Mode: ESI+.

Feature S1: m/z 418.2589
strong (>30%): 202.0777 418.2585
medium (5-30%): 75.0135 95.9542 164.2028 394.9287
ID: Best ion formula, uncertain: C24H36NO5+. tR 21.2 min. CE 23.

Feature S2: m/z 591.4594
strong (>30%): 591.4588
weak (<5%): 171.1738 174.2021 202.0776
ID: Best ion formula, uncertain: C34H64NaO6+. This scan alone may not settle the call. tR 21.1 min. CE 23.

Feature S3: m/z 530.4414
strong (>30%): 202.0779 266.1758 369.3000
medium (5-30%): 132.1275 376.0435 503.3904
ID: Best ion formula, uncertain: C30H60NO6+. tR 21.1 min. CE 23.
Fragment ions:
- 266.1758: C15H24NO3+
- 369.3000: C22H41O4+ (loss of C8H19NO2)

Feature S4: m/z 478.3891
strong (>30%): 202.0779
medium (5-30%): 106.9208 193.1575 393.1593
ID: Best ion formula, uncertain: C29H52NO4+. The spectrum may be mixed. tR 21.2 min. CE 23.

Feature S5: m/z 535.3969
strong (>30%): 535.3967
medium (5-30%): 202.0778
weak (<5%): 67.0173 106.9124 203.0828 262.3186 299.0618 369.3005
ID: Best ion formula, uncertain: C30H56NaO6+. Another ion of the same compound would help confirm this. tR 21.1 min. CE 23.

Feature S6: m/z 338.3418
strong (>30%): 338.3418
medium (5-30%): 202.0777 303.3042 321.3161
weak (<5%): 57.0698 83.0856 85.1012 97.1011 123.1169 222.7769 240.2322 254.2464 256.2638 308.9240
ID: The ion is C22H44NO+. tR 21.0 min. CE 23.

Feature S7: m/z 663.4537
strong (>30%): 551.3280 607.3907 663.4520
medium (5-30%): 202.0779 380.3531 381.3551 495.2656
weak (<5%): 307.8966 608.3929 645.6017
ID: Likely Tris(2,4-di-tert-butylphenyl)phosphate, CC(C)(C)c1ccc(OP(=O)(Oc2ccc(C(C)(C)C)cc2C(C)(C)C)Oc2ccc(C(C)(C)C)cc2C(C)(C)C)c(C(C)(C)C)c1 (C42H63O4P, [M+H]+). Class: Organic phosphoric acids and derivatives. tR 21.2 min. CE 23.
Fragment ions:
- 495.2656: C30H40O4P+ (loss of C12H24)
- 551.3280: C34H48O4P+ (loss of C8H16)
- 607.3907: C38H56O4P+ (loss of C4H8)
- 663.4520: precursor
Chance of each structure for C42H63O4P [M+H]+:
- Tris(2,4-di-tert-butylphenyl)phosphate, CC(C)(C)c1ccc(OP(=O)(Oc2ccc(C(C)(C)C)cc2C(C)(C)C)Oc2ccc(C(C)(C)C)cc2C(C)(C)C)c(C(C)(C)C)c1 (78%)
- other (22%)

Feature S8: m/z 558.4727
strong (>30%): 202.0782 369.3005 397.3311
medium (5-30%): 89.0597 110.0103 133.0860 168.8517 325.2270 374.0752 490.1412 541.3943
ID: Best ion formula, uncertain: C32H64NO6+. tR 21.0 min. CE 23.
Fragment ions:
- 369.3005: C22H41O4+ (loss of C10H23NO2)
- 397.3311: C24H45O4+ (loss of C8H19NO2)

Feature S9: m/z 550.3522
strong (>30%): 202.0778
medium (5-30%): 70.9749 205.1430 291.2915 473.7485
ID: Candidate ion formulas, none certain: C34H48NO5+, score 0.44. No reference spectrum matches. tR 21.1 min. CE 23.

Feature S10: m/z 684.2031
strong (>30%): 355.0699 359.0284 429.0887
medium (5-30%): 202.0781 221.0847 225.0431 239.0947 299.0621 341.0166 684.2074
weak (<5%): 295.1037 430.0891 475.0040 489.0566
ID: Likely siloxane background ion. tR 21.1 min. CE 23.

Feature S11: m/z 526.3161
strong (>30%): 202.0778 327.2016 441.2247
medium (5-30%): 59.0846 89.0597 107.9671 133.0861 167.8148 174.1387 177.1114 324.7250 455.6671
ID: No formula scored well. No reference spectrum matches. tR 21.2 min. CE 23.

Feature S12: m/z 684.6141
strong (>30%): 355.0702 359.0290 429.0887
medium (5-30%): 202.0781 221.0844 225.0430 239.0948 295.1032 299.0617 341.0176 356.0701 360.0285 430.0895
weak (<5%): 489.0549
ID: Likely siloxane background ion. The spectrum may be mixed. tR 21.1 min. CE 23.

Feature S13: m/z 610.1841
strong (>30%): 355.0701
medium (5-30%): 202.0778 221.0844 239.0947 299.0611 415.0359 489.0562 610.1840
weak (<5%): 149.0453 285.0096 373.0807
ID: Likely siloxane background ion. tR 21.1 min. CE 23.

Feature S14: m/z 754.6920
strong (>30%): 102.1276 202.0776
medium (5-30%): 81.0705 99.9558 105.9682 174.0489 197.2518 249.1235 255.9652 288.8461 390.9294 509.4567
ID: Best ion formula, uncertain: C46H92NO6+. tR 21.0 min. CE 23.

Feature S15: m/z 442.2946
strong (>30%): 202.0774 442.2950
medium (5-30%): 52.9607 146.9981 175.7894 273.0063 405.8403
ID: Candidate ion formulas, none certain: C27H40NO4+, score 0.12. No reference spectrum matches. The spectrum may be mixed. tR 21.1 min. CE 23.

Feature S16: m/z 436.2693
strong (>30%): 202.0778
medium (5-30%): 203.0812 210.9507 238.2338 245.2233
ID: Best ion formula, uncertain: C24H38NO6+. tR 21.1 min. CE 23.

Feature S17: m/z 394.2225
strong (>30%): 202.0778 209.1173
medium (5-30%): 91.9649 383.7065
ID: Best ion formula, uncertain: C21H32NO6+. This scan alone may not settle the call. tR 21.1 min. CE 23.
Fragment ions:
- 209.1173: C12H17O3+ (loss of C9H15NO3)

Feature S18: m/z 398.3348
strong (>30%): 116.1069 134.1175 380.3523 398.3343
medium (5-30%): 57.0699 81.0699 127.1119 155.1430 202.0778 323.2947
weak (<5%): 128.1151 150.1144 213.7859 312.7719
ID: The ion is C24H45O4+. The selected precursor is its M+1 isotope peak. The spectrum may be mixed. tR 21.1 min. CE 23.

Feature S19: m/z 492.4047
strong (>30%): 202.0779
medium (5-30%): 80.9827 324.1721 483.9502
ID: Best ion formula, uncertain: C30H54NO4+. tR 21.0 min. CE 23.

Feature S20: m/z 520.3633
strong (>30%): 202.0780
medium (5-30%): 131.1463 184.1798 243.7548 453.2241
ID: Best ion formula, uncertain: C30H50NO6+. Much of the strong signal is not assigned to this ion. tR 21.1 min. CE 23.

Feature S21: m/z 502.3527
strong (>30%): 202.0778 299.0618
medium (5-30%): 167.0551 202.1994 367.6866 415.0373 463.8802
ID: Likely siloxane background ion. tR 21.1 min. CE 23.

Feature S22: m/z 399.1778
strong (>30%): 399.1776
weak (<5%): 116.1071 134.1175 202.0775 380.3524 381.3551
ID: Best ion formula, uncertain: C21H28NaO6+. Another ion of the same compound would help confirm this. tR 21.2 min. CE 23.

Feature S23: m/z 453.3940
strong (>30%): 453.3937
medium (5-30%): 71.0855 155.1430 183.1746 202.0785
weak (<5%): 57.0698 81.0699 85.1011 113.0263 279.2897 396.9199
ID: Best ion formula, uncertain: C28H53O4+. Possibly formed in the source. The spectrum may be mixed. tR 21.1 min. CE 23.
Fragment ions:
- 57.0698: C4H9+
- 71.0855: C5H11+
- 81.0699: C6H9+
- 85.1011: C6H13+
- 155.1430: C10H19O+
- 183.1746: C12H23O+
- 453.3937: precursor

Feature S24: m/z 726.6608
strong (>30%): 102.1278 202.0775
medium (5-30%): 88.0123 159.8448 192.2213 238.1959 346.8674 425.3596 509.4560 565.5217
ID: The ion is C44H88NO6+. This scan alone may not settle the call. tR 21.1 min. CE 23.

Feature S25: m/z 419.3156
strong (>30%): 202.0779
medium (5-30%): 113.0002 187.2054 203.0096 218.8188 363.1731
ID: Best ion formula, uncertain: C26H43O4+. The spectrum may be mixed. tR 21.2 min. CE 23.

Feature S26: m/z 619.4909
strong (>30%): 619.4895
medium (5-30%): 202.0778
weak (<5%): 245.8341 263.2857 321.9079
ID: Best ion formula, uncertain: C36H68NaO6+. Another ion of the same compound would help confirm this. tR 21.2 min. CE 23.

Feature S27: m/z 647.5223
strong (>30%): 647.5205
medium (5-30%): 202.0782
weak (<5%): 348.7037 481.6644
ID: The ion is C38H72NaO6+. Another ion of the same compound would help confirm this. tR 21.1 min. CE 23.

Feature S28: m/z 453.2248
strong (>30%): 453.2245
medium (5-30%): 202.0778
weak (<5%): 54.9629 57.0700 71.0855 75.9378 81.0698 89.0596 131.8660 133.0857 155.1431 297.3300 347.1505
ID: Best ion formula, uncertain: C25H34NaO6+. The spectrum may be mixed. tR 21.1 min. CE 23.
Fragment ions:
- 57.0700: C4H9+
- 71.0855: C5H11+
- 81.0698: C6H9+
- 155.1431: C10H19O+
- 453.2245: precursor

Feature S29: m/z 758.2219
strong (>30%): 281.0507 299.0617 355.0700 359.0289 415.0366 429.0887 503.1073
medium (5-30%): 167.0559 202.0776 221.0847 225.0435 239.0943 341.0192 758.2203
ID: No formula scored well. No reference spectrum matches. tR 21.1 min. CE 23.

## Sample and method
Species: Homo sapiens
Acquired on: Thermo Orbitrap Exploris 240
Study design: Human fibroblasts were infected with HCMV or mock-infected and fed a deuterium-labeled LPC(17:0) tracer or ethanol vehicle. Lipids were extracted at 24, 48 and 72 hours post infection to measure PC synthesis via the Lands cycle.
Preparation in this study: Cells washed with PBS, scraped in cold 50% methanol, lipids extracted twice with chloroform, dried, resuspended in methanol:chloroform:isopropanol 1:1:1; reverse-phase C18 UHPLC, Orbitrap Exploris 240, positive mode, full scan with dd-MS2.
Treatment: HCMV infection (TB40/E-GFP)
Time: 24 hours post infection
Material: cultured fibroblast cells
Strain: HFF-hTERT fibroblasts
Project: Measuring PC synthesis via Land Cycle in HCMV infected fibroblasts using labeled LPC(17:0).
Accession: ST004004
